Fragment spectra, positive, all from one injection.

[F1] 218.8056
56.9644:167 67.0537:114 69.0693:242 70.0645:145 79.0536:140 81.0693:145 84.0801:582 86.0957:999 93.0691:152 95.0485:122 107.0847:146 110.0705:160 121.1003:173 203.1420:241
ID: Formula: undetermined. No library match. Eluted at 170 s.

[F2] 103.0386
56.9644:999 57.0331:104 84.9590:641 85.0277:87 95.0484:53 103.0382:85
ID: Best ion formula, uncertain: C4H7O3+. Another ion of the same compound would help confirm this. Much of the strong signal is not assigned to this ion. Eluted at 139 s.

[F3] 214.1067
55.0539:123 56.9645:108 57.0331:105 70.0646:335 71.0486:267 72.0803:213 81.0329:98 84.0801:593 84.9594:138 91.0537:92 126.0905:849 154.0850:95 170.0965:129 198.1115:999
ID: Ion formula C10H16NO4+; adduct and structure open. (p = 0.99). Eluted at 129 s.
Peaks:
55.0539 C4H7+
57.0331 C3H5O+
70.0646 C4H8N+
71.0486 C4H7O+
72.0803 C4H10N+
81.0329 C5H5O+
84.0801 C5H10N+
91.0537 C7H7+
126.0905 C7H12NO+ loss of C3H4O3
154.0850 C8H12NO2+ loss of C2H4O2

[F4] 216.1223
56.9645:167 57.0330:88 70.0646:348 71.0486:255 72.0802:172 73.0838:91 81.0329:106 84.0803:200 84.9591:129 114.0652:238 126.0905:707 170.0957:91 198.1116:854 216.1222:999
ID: C10H18NO4+; most likely C10H17NO4 as [M+H]+. No structure assigned. (p = 0.73). Eluted at 147 s.
Peaks:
57.0330 C3H5O+
70.0646 C4H8N+
71.0486 C4H7O+
72.0802 C4H10N+
81.0329 C5H5O+
84.0803 C5H10N+
126.0905 C7H12NO+ loss of C3H6O3
198.1116 C10H16NO3+ loss of H2O
216.1222 precursor

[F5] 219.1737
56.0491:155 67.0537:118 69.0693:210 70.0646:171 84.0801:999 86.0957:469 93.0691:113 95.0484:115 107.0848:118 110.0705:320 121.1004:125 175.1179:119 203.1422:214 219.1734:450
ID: Low-mass fragments fit 121.1004 C9H13+, 107.0848 C8H11+, 95.0484 C6H7O+, 93.0691 C7H9+, 69.0693 C5H9+, 67.0537 C5H7+. Formula: undetermined. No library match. Eluted at 174 s.

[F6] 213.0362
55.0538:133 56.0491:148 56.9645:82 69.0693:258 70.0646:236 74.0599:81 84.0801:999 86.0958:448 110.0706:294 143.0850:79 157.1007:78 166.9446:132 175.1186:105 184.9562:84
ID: Low-mass fragments fit 55.0538 C4H7+. Formula: undetermined. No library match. Eluted at 173 s.

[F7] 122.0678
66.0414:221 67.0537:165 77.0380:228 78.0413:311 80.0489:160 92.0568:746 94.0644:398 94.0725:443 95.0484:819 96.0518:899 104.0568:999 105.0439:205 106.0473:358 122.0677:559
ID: Ion formula C8H9O+; adduct and structure open. What was isolated is the M+1 isotope of that ion. Eluted at 187 s.

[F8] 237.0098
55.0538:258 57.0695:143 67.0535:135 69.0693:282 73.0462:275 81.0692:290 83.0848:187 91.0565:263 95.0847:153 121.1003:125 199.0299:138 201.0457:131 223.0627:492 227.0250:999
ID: Formula: undetermined. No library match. Eluted at 135 s.

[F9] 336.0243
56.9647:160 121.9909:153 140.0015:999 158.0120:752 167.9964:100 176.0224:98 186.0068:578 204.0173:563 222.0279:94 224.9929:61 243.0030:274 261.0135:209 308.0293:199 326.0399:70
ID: Neutral losses: CO to 308.0293. Formula: undetermined. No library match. Eluted at 138 s.

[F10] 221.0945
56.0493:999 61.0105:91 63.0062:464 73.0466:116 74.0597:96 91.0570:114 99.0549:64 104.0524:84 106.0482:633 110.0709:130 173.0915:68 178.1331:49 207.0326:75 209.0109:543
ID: C8H17N2O3S+; most likely C8H16N2O3S as [M+H]+. No structure assigned. Likely class: Carboxylic acids and derivatives. This scan alone may not settle the call. (p = 0.93). Eluted at 177 s.
Chance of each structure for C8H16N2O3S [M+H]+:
0.39 H-Met-Ala-OH, CSCCC(N)C(=O)NC(C)C(=O)O
0.19 Alanyl-methionine, CSCCC(NC(=O)C(C)N)C(=O)O
0.42 not listed
Peaks:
56.0493 C3H6N+
61.0105 C2H5S+
74.0597 C3H8NO+
91.0570 C4H11S+
99.0549 C4H7N2O+
104.0524 C4H10NS+
106.0482 C3H8NO3+
173.0915 C7H13N2O3+ loss of CH4S

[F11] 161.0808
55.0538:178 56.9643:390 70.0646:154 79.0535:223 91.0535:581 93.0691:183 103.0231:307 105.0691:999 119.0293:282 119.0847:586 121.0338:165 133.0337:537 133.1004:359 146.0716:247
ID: Low-mass fragments fit 119.0847 C9H11+, 105.0691 C8H9+, 93.0691 C7H9+, 91.0535 C7H7+, 70.0646 C4H8N+, 55.0538 C4H7+. Formula: undetermined. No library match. Eluted at 129 s.

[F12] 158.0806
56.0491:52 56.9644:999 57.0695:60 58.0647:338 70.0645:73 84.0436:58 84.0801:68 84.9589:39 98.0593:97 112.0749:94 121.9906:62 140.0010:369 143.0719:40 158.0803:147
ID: C7H12NO3+; most likely C7H11NO3 as [M+H]+. No structure assigned. Much of the strong signal is not assigned to this ion. Eluted at 149 s.

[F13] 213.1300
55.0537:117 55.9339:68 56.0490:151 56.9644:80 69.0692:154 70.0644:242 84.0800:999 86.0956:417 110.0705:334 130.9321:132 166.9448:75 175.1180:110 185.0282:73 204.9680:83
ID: Low-mass fragments fit 86.0956 C5H12N+, 84.0800 C5H10N+, 70.0644 C4H8N+, 69.0692 C5H9+, 56.0490 C3H6N+, 55.0537 C4H7+. Formula: undetermined. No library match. Eluted at 177 s.

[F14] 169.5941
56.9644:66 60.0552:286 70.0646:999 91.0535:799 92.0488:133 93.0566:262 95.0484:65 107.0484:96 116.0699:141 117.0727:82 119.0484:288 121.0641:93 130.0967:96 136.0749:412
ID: Formula: undetermined. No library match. Eluted at 127 s.

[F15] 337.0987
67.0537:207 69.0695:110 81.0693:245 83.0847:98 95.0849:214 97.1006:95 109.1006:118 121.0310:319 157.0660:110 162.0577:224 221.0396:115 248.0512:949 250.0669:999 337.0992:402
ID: Formula candidates: C11H21N4O4S2+ (score 0.50, explains 83%). If right, neutral C11H20N4O4S2, [M+H]+. Under C11H21N4O4S2+: fragment formulas: 250.0669 C8H16N3O2S2+, 248.0512 C8H14N3O2S2+, 221.0396 C7H13N2O2S2+, 162.0577 C6H12NO2S+, 121.0310 C4H9O2S+, 109.1006 C8H13+, 97.1006 C7H13+, 95.0849 C7H11+, 83.0847 C6H11+, 81.0693 C6H9+, 69.0695 C5H9+, 67.0537 C5H7+. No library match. Eluted at 126 s.

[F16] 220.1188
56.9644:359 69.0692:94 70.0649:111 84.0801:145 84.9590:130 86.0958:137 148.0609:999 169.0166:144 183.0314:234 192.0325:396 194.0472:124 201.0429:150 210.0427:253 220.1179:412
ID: Ion formula C10H14N5O+; adduct and structure open. This scan alone may not settle the call. Eluted at 189 s.

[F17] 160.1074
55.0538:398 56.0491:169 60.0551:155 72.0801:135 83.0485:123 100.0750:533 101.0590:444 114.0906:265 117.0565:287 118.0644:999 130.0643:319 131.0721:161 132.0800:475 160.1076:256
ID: Best ion formula, uncertain: C6H14N3O2+. Eluted at 180 s.

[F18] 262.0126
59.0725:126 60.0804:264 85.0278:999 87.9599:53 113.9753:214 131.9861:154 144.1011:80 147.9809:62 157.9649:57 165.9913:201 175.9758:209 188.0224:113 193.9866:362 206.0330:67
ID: Probably not a sample metabolite as such: iron adduct ion, FeC8H14O6+. (p = 0.80). Eluted at 183 s.

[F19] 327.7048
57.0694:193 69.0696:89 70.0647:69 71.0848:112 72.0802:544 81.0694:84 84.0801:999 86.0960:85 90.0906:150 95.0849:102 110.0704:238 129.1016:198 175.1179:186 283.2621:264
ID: Low-mass fragments fit 110.0704 C5H8N3+, 95.0849 C7H11+, 90.0906 C4H12NO+, 86.0960 C5H12N+, 84.0801 C5H10N+, 81.0694 C6H9+, 72.0802 C4H10N+, 71.0848 C5H11+, 70.0647 C4H8N+, 69.0696 C5H9+, 57.0694 C4H9+. Formula: undetermined. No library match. Eluted at 172 s.

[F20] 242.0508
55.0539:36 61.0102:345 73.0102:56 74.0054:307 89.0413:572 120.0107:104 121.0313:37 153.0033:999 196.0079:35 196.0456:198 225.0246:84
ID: Tentatively 2-amino-3-(2-ethylsulfonylethylsulfanyl)propanoic acid, CCS(=O)(=O)CCSCC(N)C(=O)O or a related isomer (C7H15NO4S2, [M+H]+). Likely class: Carboxylic acids and derivatives. (p = 0.51). Eluted at 137 s.
Chance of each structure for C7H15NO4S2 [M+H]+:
0.41 2-amino-3-(2-ethylsulfonylethylsulfanyl)propanoic acid, CCS(=O)(=O)CCSCC(N)C(=O)O
0.59 not listed
Peaks:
61.0102 C2H5S+
73.0102 C3H5S+
74.0054 C2H4NS+
89.0413 C4H9S+
120.0107 C3H6NO2S+
153.0033 C4H9O2S2+ loss of C3H7NO2
196.0456 C6H14NO2S2+ loss of CH2O2

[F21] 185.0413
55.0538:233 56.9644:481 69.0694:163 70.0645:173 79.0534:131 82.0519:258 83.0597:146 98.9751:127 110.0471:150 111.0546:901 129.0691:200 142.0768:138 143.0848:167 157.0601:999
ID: Low-mass fragments fit 111.0546 C5H7N2O+, 55.0538 C4H7+. Formula: undetermined. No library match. Eluted at 182 s.

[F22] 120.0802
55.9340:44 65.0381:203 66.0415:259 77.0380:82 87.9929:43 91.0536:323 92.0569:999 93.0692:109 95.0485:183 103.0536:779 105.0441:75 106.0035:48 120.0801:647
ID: Ion formula C8H10N+; adduct and structure open. This scan alone may not settle the call. Eluted at 190 s.

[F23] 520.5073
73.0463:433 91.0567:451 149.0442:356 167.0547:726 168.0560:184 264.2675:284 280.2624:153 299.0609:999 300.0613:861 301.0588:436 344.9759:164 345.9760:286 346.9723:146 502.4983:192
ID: Formula: undetermined. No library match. Eluted at 172 s.

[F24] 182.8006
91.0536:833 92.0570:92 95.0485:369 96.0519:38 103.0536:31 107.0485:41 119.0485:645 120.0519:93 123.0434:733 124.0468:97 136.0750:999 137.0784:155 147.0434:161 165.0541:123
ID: Formula: undetermined. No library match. Eluted at 188 s.

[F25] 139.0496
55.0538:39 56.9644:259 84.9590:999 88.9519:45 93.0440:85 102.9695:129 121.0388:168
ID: Ion formula C6H7N2O2+; adduct and structure open. Much of the strong signal is not assigned to this ion. Eluted at 160 s.

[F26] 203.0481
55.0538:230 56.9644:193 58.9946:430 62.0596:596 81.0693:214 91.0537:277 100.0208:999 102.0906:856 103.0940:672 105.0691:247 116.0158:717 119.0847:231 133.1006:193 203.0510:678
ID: Low-mass fragments fit 119.0847 C9H11+, 105.0691 C8H9+, 91.0537 C7H7+, 81.0693 C6H9+, 62.0596 C2H8NO+, 55.0538 C4H7+. Formula: undetermined. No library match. Eluted at 168 s.

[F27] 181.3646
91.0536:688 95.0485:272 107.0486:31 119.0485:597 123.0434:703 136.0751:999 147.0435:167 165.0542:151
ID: Formula: undetermined. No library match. Eluted at 188 s.

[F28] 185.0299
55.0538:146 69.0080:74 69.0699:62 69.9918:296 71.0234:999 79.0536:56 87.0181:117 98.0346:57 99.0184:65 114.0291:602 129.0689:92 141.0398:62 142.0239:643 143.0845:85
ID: C5H5N4O4+; most likely C5H4N4O4 as [M+H]+. No structure assigned. (p = 0.85). Eluted at 135 s.
Chance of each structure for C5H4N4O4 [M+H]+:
0.14 1,3,6,8-Tetraazaspiro[4.4]nonane-2,4,7,9-tetrone, O=C1NC(=O)C2(N1)NC(=O)NC2=O
0.12 5-Hydroxyisourate, O=C1N=C(O)C2(O)NC(O)=NC2=N1
0.74 not listed
Peaks:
69.0080 C2HN2O+
69.9918 C2NO2+
71.0234 C2H3N2O+
87.0181 C2H3N2O2+ loss of C3H2N2O2
98.0346 C3H4N3O+ loss of C2HNO3
99.0184 C3H3N2O2+ loss of C2H2N2O2
114.0291 C3H4N3O2+ loss of C2HNO2
141.0398 C4H5N4O2+ loss of CO2
142.0239 C4H4N3O3+ loss of HNCO

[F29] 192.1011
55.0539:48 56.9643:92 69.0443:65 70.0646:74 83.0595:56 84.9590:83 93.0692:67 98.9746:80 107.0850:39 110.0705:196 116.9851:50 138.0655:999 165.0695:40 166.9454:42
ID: Best ion formula, uncertain: C11H14NO2+. Another ion of the same compound would help confirm this. Eluted at 180 s.

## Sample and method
Source: Homo sapiens
Mass spectrometer: Orbitrap Fusion Lumos
Sample metadata: material: plasma (NIST RM 8231 suite); method: C18 HSS T3, positive mode; extract: cold ethanol protein precipitation; group: suite 3 material C
Project: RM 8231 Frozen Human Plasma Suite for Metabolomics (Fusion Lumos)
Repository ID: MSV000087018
